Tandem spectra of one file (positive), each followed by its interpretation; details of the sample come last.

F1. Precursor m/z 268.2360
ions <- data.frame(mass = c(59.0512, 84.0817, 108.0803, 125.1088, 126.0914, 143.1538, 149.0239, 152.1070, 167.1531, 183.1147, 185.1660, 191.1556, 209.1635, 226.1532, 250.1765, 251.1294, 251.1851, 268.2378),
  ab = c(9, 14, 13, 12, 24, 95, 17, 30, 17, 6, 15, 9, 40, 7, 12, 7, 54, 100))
Precursor loses C3H9N to 209.1635. Fragments with one fitting formula: 143.1538 C8H19N2+, 108.0803 C7H10N+. No formula scored well. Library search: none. It comes off at 18.1 min.

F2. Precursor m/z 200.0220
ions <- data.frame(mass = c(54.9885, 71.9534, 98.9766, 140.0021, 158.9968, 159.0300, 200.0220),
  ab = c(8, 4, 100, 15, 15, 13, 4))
Reads as calcium adduct ion (CaC6H10NO4+). Estimated probability 0.80. It comes off at 18.1 min.

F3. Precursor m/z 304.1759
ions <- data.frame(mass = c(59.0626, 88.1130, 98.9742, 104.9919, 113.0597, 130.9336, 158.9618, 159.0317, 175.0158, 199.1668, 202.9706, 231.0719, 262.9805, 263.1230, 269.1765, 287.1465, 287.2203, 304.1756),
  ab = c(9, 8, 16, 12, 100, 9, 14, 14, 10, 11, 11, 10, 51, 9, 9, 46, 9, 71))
Best ion formula, uncertain: C15H22N5O2+. This spectrum alone may not be enough to confirm it. It comes off at 18.3 min.

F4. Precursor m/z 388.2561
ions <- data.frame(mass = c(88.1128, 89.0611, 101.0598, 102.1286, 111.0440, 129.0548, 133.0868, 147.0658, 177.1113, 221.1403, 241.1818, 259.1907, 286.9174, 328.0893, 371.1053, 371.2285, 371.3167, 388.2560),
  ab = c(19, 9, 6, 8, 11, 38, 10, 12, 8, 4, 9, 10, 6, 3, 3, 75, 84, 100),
  ann = c(NA, NA, "C5H9O2+", NA, "C6H7O2+", "C6H9O3+", "C6H13O3+", "C6H11O4+", "C8H17O4+", NA, NA, "C14H27O4+ (loss of C2H11NO5)", NA, NA, NA, "C16H35O9+ (loss of NH3)", NA, "C16H38NO9+ precursor"))
Best ion formula, uncertain: C16H38NO9+. Estimated probability 0.73. It comes off at 17.1 min.

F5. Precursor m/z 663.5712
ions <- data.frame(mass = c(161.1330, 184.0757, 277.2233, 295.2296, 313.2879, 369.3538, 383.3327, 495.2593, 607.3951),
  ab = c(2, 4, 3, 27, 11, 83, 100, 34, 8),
  ann = c(NA, NA, NA, NA, "C23H37+", "C27H45+", "C27H43O+", NA, NA))
Best ion formula, uncertain: C45H75O3+. This spectrum alone may not be enough to confirm it. Estimated probability 0.59. It comes off at 18.0 min.

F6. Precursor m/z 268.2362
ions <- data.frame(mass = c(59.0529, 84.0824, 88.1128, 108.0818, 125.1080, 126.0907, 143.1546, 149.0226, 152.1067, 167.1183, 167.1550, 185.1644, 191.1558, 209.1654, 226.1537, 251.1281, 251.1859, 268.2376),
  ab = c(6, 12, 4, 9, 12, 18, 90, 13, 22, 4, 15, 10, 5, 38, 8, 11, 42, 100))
Fragments with one fitting formula: 143.1546 C8H19N2+. No formula scored well. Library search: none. It comes off at 16.3 min.

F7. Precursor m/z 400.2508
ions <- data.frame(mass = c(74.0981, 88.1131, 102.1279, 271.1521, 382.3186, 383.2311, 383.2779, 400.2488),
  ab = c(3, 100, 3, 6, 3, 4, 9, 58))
Fragments with one fitting formula: 88.1131 C5H14N+. Tentative formulas, best first: C21H38NO4S+, score 0.47. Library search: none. It comes off at 17.6 min.

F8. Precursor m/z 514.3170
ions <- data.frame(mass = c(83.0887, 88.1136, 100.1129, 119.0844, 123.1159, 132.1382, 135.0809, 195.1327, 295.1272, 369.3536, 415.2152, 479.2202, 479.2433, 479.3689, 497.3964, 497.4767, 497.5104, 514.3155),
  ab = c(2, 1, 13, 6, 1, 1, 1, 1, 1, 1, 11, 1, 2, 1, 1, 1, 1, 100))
Fragments with one fitting formula: 132.1382 C7H18NO+, 100.1129 C6H14N+. No formula scored well. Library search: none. It comes off at 17.9 min.

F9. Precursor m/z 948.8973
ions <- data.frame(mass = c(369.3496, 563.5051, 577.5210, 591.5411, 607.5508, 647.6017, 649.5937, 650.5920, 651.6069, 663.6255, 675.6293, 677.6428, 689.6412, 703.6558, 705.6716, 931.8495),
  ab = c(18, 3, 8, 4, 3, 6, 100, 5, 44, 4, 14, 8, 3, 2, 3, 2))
The ion is C60H118NO6+. This scan alone may not settle the call. It comes off at 11.4 min.

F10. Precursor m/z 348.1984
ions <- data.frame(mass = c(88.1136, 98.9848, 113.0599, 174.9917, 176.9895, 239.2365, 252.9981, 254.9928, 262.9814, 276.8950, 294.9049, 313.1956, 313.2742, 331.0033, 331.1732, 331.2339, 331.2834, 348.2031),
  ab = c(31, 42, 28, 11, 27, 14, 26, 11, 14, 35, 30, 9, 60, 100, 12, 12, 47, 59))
Precursor loses NH3 to 331.1732. No formula scored well. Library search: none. It comes off at 12.8 min.

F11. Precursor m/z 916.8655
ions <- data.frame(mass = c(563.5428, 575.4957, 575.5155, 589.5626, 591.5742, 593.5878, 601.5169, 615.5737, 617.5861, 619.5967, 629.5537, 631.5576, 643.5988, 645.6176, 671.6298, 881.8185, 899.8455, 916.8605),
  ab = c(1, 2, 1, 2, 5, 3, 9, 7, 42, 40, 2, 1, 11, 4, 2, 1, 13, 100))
No formula scored well. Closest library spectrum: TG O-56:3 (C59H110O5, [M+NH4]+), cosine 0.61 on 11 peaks; too weak to name it. It comes off at 11.2 min.

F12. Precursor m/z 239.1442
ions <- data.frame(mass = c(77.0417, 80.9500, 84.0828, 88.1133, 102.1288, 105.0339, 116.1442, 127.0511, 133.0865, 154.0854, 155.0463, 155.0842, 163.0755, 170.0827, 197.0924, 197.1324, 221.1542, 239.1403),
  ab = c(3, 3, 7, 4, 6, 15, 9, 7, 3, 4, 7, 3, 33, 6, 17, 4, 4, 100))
Fragments with one fitting formula: 133.0865 C6H13O3+, 116.1442 C7H18N+. No formula scored well. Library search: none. It comes off at 16.4 min.

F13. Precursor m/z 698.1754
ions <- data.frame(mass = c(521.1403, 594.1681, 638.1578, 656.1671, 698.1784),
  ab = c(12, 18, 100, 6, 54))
Tentative formulas, best first: C24H37NNaO21+, score 0.10. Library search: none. It comes off at 13.1 min.

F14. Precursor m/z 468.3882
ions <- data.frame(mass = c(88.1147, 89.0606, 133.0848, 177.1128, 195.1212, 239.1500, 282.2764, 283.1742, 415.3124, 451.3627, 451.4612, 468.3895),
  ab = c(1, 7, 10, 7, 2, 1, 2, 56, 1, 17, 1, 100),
  ann = c(NA, NA, NA, NA, NA, NA, NA, "C12H27O7+ (loss of C12H27N)", NA, "C24H51O7+ (loss of NH3)", NA, "C24H54NO7+ precursor"))
Tentatively Hexaethylene glycol monododecyl ether, CCCCCCCCCCCCOCCOCCOCCOCCOCCOCCO or a related isomer (C24H50O7, [M+NH4]+). Likely class: Organooxygen compounds. Estimated probability 0.51. It comes off at 11.3 min.
Candidates for C24H50O7 [M+NH4]+, with the chance of each: Hexaethylene glycol monododecyl ether, CCCCCCCCCCCCOCCOCCOCCOCCOCCOCCO, p=0.27; CCCCCCCCCCC(C)OCCOCCOCCOCCOCCOCCO (in silico), p=0.04; CCCCCCCC(CCCC)OCCOCCOCCOCCOCCOCCO, p=0.03; none of these, p=0.66

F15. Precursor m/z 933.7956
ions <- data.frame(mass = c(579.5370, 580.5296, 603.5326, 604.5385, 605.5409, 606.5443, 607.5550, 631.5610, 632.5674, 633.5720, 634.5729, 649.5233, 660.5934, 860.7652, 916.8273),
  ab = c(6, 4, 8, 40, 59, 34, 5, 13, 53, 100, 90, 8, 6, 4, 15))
Best ion formula, uncertain: C61H105O6+. It comes off at 10.8 min.

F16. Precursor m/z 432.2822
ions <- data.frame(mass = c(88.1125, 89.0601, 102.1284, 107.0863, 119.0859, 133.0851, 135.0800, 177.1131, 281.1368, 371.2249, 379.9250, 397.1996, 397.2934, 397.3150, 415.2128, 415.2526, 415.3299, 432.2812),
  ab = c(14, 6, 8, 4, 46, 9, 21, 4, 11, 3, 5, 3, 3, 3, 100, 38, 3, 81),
  ann = c(NA, "C4H9O2+", NA, "C8H11+", "C9H11+", "C6H13O3+", "C9H11O+", "C8H17O4+", NA, NA, NA, NA, NA, NA, NA, "C18H39O10+ (loss of NH3)", NA, "C18H42NO10+ precursor"))
Best ion formula, uncertain: C18H42NO10+. This spectrum alone may not be enough to confirm it. Estimated probability 0.69. It comes off at 12.2 min.

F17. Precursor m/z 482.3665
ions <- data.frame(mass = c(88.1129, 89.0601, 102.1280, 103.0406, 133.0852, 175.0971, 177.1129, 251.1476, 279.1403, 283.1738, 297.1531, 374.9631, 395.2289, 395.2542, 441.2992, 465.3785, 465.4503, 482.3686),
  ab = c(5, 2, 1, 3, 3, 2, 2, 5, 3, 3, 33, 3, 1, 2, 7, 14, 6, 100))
Fragments with one fitting formula: 89.0601 C4H9O2+, 88.1129 C5H14N+. No formula scored well. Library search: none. It comes off at 12.1 min.

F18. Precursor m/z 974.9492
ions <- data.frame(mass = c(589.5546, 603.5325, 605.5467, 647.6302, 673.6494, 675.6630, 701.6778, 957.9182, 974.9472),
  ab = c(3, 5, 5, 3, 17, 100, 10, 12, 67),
  ann = c(NA, NA, NA, NA, "C45H85O3+", "C45H87O3+", "C47H89O3+", "C63H121O5+ (loss of NH3)", "C63H124NO5+ precursor"))
Best ion formula, uncertain: C63H124NO5+. It comes off at 12.0 min.

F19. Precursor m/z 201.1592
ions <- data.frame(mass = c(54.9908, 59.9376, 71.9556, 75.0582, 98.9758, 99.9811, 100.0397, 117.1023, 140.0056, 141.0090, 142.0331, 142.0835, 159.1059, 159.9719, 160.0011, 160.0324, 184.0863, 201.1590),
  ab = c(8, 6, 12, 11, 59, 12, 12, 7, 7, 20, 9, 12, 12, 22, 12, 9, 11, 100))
Fragments with one fitting formula: 117.1023 C5H13N2O+, 100.0397 C4H6NO2+. No formula scored well. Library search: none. It comes off at 18.1 min.

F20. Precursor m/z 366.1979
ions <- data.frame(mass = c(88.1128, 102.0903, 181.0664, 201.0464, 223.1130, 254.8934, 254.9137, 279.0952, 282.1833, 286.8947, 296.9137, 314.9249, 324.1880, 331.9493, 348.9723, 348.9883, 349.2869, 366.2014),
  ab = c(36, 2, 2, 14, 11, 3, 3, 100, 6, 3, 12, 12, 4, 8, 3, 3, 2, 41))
Fragments with one fitting formula: 88.1128 C5H14N+. Tentative formulas, best first: C24H29ClN+, score 0.17. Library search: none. It comes off at 17.9 min.

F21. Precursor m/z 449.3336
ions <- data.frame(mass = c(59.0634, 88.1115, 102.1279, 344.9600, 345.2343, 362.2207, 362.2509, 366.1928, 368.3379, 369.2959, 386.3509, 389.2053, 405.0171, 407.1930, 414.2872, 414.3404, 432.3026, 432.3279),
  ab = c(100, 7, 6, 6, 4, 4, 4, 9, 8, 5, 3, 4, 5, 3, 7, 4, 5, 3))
Fragments with one fitting formula: 102.1279 C6H16N+, 88.1115 C5H14N+. No formula scored well. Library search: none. It comes off at 12.1 min.

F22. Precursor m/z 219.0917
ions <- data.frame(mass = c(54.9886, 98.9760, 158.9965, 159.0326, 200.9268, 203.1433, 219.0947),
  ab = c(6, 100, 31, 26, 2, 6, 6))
Likely metal adduct ion. Estimated probability 0.71. It comes off at 17.7 min.

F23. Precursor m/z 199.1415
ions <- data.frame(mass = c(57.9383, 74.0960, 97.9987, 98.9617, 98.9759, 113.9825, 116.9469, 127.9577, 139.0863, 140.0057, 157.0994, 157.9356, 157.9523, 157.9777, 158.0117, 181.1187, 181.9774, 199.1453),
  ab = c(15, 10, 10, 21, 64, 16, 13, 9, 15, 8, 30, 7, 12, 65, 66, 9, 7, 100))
Fragments with one fitting formula: 74.0960 C4H12N+. No formula scored well. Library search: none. It comes off at 11.5 min.

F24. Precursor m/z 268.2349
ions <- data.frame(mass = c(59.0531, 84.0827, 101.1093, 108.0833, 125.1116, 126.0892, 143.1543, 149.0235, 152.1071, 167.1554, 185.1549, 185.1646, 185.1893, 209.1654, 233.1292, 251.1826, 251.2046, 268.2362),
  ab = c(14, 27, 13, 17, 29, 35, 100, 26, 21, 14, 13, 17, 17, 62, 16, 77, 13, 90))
Fragments with one fitting formula: 143.1543 C8H19N2+. No formula scored well. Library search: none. It comes off at 11.5 min.

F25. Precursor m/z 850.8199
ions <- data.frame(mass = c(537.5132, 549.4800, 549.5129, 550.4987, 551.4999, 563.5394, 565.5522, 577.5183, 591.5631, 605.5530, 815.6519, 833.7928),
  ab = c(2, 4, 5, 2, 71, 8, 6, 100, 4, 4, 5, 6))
Best ion formula, uncertain: C54H108NO5+. It comes off at 11.1 min.

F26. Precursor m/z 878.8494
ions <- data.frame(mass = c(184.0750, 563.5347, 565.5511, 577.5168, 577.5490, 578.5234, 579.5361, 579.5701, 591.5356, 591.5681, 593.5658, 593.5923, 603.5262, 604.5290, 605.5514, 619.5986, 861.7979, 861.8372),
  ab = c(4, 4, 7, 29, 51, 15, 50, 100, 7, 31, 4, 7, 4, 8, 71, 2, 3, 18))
Best ion formula, uncertain: C56H112NO5+. This scan alone may not settle the call. It comes off at 11.3 min.

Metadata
Method: positive mode
Run type: pooled QC
Study: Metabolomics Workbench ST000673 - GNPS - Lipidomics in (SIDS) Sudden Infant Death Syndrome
